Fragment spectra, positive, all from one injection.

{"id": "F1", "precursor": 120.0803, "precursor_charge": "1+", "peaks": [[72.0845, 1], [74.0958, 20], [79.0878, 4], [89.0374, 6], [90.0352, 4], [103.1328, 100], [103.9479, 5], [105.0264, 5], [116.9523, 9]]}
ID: Tentative composition C8H10N+. This scan alone may not settle the call. Much of the strong signal is not assigned to this ion. Elutes at 8.2 min.

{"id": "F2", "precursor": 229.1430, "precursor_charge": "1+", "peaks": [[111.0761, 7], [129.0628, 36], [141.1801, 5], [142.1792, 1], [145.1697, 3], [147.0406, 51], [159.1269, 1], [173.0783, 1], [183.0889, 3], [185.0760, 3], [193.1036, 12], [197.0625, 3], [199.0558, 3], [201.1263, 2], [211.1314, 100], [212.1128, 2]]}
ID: Tentative composition C12H21O4+. This scan alone may not settle the call. Confidence 0.73. Elutes at 8.2 min.
Peak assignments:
- 211.1314 = C12H19O3+ (H2O lost)

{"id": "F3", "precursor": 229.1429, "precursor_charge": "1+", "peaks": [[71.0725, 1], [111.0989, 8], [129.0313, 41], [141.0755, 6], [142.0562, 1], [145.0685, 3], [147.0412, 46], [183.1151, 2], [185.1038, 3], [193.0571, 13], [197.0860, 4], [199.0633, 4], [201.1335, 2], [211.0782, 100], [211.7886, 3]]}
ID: Tentative composition C12H21O4+. This scan alone may not settle the call. Much of the strong signal is not assigned to this ion. Elutes at 8.2 min.

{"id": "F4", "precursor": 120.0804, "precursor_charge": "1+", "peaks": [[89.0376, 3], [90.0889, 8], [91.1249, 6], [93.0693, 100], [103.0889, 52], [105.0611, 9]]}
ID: Tentative composition C8H10N+. This scan alone may not settle the call. Confidence 0.85. Elutes at 8.2 min.
Peak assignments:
- 93.0693 = C7H9+ (HCN lost)

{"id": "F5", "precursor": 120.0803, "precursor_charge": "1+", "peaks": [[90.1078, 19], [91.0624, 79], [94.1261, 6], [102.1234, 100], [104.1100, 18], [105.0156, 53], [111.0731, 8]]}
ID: Tentative composition C8H10N+. This scan alone may not settle the call. Much of the strong signal is not assigned to this ion. Elutes at 8.2 min.

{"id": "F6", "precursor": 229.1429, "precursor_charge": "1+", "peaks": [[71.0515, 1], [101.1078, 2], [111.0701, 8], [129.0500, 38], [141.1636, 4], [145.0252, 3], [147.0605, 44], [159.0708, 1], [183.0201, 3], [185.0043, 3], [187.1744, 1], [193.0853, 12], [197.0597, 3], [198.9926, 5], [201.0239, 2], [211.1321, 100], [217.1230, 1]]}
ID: Tentative composition C12H21O4+. This scan alone may not settle the call. Confidence 0.83. Elutes at 8.2 min.
Peak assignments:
- 211.1321 = C12H19O3+ (H2O lost)
- 141.1636 = C10H21+ (C2O4 lost)

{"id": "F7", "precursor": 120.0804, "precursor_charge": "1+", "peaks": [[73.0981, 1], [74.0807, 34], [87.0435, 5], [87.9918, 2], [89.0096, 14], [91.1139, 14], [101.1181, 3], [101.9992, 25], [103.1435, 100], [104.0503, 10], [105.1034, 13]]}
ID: Tentative composition C8H10N+. This scan alone may not settle the call. Much of the strong signal is not assigned to this ion. Elutes at 8.2 min.

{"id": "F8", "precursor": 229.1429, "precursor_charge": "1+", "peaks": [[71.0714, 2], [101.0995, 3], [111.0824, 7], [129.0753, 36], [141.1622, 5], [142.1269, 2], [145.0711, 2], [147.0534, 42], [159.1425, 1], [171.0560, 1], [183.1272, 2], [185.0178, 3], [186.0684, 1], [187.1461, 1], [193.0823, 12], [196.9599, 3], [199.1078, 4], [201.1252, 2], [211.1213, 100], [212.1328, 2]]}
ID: Composition C12H21O4+; not identified further. This scan alone may not settle the call. Much of the strong signal is not assigned to this ion. Elutes at 8.2 min.

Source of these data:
Organism: Homo sapiens
Acquired on: LTQ Orbitrap Velos (Thermo Scientific)
Run details: material: maternal plasma
Dataset: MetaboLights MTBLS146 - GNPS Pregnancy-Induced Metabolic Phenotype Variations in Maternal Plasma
Tags: Homo sapiens
Accession: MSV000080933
